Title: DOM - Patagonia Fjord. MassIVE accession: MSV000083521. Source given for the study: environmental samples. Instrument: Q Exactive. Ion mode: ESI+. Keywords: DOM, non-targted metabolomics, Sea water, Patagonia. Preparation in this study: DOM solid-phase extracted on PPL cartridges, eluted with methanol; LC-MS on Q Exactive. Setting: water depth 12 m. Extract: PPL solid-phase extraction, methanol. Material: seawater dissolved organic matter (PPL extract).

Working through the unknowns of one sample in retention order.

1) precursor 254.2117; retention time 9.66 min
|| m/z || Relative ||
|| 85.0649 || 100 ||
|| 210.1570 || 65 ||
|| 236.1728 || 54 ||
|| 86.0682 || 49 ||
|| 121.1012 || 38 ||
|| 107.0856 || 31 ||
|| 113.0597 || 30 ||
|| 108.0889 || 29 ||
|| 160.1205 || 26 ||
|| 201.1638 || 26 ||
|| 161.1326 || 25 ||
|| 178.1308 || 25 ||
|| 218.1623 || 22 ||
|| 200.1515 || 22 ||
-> Composition C15H28NO2+; not identified further. Much of the strong signal is not assigned to this ion.

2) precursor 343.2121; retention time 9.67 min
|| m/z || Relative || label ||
|| 157.0861 || 100 || C8H13O3+ ||
|| 139.0753 || 80 || C8H11O2+ ||
|| 111.0805 || 33 || C7H11O+ ||
|| 173.1174 || 24 || C9H17O3+ ||
|| 97.0648 || 20 || C6H9O+ ||
|| 311.1860 || 20 || C17H27O5+ ||
|| 109.1012 || 18 || C8H13+ ||
|| 129.0546 || 10 || C6H9O3+ ||
|| 155.1067 || 10 || C9H15O2+ ||
|| 115.0754 || 9 || C6H11O2+ ||
|| 101.0598 || 8 || C5H9O2+ ||
|| 93.0700 || 7 || C7H9+ ||
|| 127.0754 || 6 || C7H11O2+ ||
|| 83.0857 || 6 || C6H11+ ||
-> C18H31O6+; most likely C18H30O6 as [M+H]+. No structure assigned.

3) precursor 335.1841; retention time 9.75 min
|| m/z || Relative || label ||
|| 335.1829 || 100 || C17H28NaO5+ precursor ||
|| 317.2112 || 18 ||  ||
|| 107.0856 || 13 || C8H11+ ||
|| 133.1012 || 13 ||  ||
|| 85.0650 || 13 || C5H9O+ ||
|| 123.0805 || 11 ||  ||
|| 119.0855 || 11 || C9H11+ ||
|| 95.0856 || 11 || C7H11+ ||
|| 93.0700 || 11 || C7H9+ ||
|| 99.0441 || 11 || C5H7O2+ ||
|| 109.0649 || 10 || C7H9O+ ||
|| 299.2005 || 10 ||  ||
|| 121.1012 || 10 ||  ||
|| 151.1118 || 9 || C10H15O+ ||
-> C17H28NaO5+; most likely C17H28O5 as [M+Na]+. No structure assigned.

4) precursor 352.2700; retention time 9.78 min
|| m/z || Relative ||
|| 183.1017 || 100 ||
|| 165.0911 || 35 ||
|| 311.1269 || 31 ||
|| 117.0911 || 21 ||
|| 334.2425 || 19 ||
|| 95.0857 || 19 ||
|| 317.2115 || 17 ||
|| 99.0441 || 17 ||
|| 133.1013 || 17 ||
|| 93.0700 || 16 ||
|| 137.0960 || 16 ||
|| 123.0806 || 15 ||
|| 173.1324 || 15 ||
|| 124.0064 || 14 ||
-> Low-mass fragments fit 137.0960 C9H13O+, 117.0911 C6H13O2+, 99.0441 C5H7O2+, 95.0857 C7H11+, 93.0700 C7H9+.

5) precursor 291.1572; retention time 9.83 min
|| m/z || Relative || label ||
|| 291.1570 || 100 || C15H24NaO4+ precursor ||
|| 273.1850 || 13 ||  ||
|| 109.0648 || 7 || C7H9O+ ||
|| 123.0806 || 7 ||  ||
|| 95.0857 || 6 || C7H11+ ||
|| 107.0857 || 6 || C8H11+ ||
|| 149.0962 || 6 ||  ||
|| 135.0805 || 6 ||  ||
|| 161.0961 || 6 || C11H13O+ ||
|| 145.1013 || 6 || C11H13+ ||
|| 133.1012 || 6 ||  ||
|| 121.1013 || 6 ||  ||
|| 119.0856 || 6 || C9H11+ ||
|| 157.1012 || 5 || C12H13+ ||
-> C15H24NaO4+; most likely C15H24O4 as [M+Na]+. No structure assigned.

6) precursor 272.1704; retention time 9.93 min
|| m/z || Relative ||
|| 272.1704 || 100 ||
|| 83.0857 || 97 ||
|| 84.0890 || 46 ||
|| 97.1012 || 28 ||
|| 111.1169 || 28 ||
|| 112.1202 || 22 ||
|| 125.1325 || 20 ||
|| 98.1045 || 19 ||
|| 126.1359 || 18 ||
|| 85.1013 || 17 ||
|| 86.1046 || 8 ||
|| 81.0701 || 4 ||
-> Unknown.

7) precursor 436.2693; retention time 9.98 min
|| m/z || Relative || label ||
|| 267.1592 || 100 || C15H23O4+ ||
|| 209.1172 || 44 || C12H17O3+ ||
|| 249.1486 || 25 || C15H21O3+ ||
|| 205.1224 || 23 || C13H17O2+ ||
|| 149.0963 || 14 ||  ||
|| 167.1068 || 13 || C10H15O2+ ||
|| 401.2307 || 10 ||  ||
|| 135.0804 || 10 ||  ||
|| 99.0441 || 10 || C5H7O2+ ||
|| 191.1066 || 9 || C12H15O2+ ||
|| 145.1012 || 9 || C11H13+ ||
|| 165.0911 || 9 || C10H13O2+ ||
|| 109.0649 || 9 || C7H9O+ ||
|| 183.1019 || 9 || C10H15O3+ ||
-> C24H38NO6+; most likely C24H34O6 as [M+NH4]+. No structure assigned.

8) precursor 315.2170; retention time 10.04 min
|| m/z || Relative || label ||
|| 167.0703 || 100 || C9H11O3+ ||
|| 139.0754 || 39 || C8H11O2+ ||
|| 185.0809 || 30 || C9H13O4+ ||
|| 125.0598 || 14 || C7H9O2+ ||
|| 97.0648 || 6 || C6H9O+ ||
-> C17H31O5+; most likely C17H30O5 as [M+H]+. No structure assigned.

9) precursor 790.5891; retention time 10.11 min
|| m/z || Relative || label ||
|| 117.0911 || 100 || C6H13O2+ ||
|| 175.1331 || 38 || C9H19O3+ ||
|| 115.0754 || 17 || C6H11O2+ ||
|| 233.1746 || 12 || C12H25O4+ ||
|| 99.0804 || 7 || C6H11O+ ||
|| 101.0963 || 5 || C6H13O+ ||
|| 97.0648 || 4 || C6H9O+ ||
-> [M+NH4]+ of C39H80O14, probably CC(O)COC(C)COC(C)COC(C)COC(C)COC(C)COC(C)COC(C)COC(C)COC(C)COC(C)COC(C)COC(C)CO. Likely class: Organooxygen compounds.
Possible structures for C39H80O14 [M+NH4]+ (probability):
  CC(O)COC(C)COC(C)COC(C)COC(C)COC(C)COC(C)COC(C)COC(C)COC(C)COC(C)COC(C)COC(C)CO 74%
  other 26%

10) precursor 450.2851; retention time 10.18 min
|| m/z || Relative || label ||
|| 107.0856 || 100 || C8H11+ ||
|| 95.0856 || 64 || C7H11+ ||
|| 121.1012 || 39 ||  ||
|| 401.2328 || 38 || C24H33O5+ ||
|| 119.0855 || 30 || C9H11+ ||
|| 383.2212 || 25 || C24H31O4+ ||
|| 109.0649 || 25 || C7H9O+ ||
|| 149.0962 || 25 ||  ||
|| 133.1012 || 25 ||  ||
|| 211.1328 || 24 || C12H19O3+ ||
|| 93.0699 || 24 || C7H9+ ||
|| 97.0648 || 24 || C6H9O+ ||
|| 267.1590 || 22 || C15H23O4+ ||
|| 135.0804 || 22 ||  ||
-> C25H40NO6+; most likely C25H36O6 as [M+NH4]+. No structure assigned.

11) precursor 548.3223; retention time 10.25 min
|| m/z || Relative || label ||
|| 513.2829 || 100 ||  ||
|| 165.0912 || 90 || C10H13O2+ ||
|| 121.0649 || 79 || C8H9O+ ||
|| 145.1012 || 74 || C11H13+ ||
|| 109.0649 || 70 || C7H9O+ ||
|| 135.0805 || 66 ||  ||
|| 97.0648 || 64 || C6H9O+ ||
|| 93.0700 || 64 || C7H9+ ||
|| 119.0856 || 64 || C9H11+ ||
|| 95.0492 || 59 || C6H7O+ ||
|| 133.1012 || 57 ||  ||
|| 183.1016 || 56 || C10H15O3+ ||
|| 149.0962 || 56 ||  ||
|| 113.0598 || 54 || C6H9O2+ ||
-> C30H46NO8+; most likely C30H42O8 as [M+NH4]+. No structure assigned.

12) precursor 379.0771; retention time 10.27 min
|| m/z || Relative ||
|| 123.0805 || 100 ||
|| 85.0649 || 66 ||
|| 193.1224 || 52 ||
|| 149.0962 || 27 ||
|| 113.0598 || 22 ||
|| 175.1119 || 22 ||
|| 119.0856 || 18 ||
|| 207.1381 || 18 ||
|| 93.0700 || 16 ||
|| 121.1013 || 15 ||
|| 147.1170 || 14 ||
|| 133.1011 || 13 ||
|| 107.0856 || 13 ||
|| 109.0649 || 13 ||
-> Low-mass fragments fit 147.1170 C11H15+, 119.0856 C9H11+, 113.0598 C6H9O2+, 109.0649 C7H9O+, 107.0856 C8H11+, 93.0700 C7H9+, 85.0649 C5H9O+. Tentative formulas, best first: C19H20ClO4S+ (96% of fragment height).

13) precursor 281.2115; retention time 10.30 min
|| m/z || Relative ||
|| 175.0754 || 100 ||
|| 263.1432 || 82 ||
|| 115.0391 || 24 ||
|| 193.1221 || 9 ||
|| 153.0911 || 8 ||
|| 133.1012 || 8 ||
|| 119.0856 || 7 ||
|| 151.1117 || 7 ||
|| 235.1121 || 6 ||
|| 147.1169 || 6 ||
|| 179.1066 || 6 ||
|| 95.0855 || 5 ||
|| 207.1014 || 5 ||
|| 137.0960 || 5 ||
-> Ion formula probably C17H29O3+. Much of the strong signal is not assigned to this ion.

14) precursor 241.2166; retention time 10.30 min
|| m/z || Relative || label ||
|| 241.2163 || 100 || C15H29O2+ precursor ||
|| 81.0701 || 31 || C6H9+ ||
|| 109.1013 || 31 || C8H13+ ||
|| 95.0856 || 30 || C7H11+ ||
|| 123.1169 || 27 || C9H15+ ||
|| 149.1325 || 14 ||  ||
|| 83.0857 || 14 || C6H11+ ||
|| 135.1168 || 14 ||  ||
|| 107.0856 || 13 || C8H11+ ||
|| 121.1012 || 11 ||  ||
|| 93.0700 || 11 || C7H9+ ||
|| 97.1013 || 10 || C7H13+ ||
|| 163.1481 || 7 || C12H19+ ||
|| 205.1953 || 6 || C15H25+ ||
-> C15H29O2+; most likely C15H28O2 as [M+H]+. No structure assigned.

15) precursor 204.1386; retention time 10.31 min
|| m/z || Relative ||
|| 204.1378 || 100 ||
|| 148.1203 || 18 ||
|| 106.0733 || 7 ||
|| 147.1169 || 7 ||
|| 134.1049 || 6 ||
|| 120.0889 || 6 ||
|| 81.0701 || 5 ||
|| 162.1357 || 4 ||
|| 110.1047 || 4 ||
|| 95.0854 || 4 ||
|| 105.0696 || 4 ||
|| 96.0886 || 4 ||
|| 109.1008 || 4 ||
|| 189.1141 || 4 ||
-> Ion formula probably C13H18NO+.
